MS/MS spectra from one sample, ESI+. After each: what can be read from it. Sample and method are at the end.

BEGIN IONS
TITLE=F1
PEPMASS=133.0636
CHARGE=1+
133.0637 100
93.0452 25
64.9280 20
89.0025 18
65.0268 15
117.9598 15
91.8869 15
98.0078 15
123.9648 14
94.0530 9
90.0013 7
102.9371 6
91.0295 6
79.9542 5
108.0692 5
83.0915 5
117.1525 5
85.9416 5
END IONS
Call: By mass alone: 93.0452 C5H5N2+, 91.0295 C5H3N2+. tR 8.2 min.

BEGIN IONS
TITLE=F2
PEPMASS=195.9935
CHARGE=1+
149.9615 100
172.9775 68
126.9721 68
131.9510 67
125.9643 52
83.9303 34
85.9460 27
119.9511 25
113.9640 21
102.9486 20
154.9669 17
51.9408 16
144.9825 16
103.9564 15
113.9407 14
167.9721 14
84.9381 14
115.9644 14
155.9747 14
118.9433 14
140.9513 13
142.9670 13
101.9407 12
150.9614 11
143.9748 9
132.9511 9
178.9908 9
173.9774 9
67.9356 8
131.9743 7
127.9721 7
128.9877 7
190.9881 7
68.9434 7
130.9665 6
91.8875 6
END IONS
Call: Likely inorganic or metal-containing ion. tR 8.3 min.

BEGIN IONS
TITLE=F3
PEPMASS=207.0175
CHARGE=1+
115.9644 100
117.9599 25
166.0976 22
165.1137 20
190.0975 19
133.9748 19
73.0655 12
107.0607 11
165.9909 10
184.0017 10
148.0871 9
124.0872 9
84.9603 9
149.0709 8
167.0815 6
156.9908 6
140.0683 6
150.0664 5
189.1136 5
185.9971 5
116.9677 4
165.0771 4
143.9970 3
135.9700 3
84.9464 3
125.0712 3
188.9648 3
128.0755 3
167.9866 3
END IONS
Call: Likely inorganic or metal-containing ion. A better scan would help confirm this. tR 8.3 min.

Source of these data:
Organism: Homo sapiens
Acquired on: Q Exactive
Study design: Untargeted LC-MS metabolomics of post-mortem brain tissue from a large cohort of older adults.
Material: brain tissue
Title: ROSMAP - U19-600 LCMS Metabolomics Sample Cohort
Keywords: brain
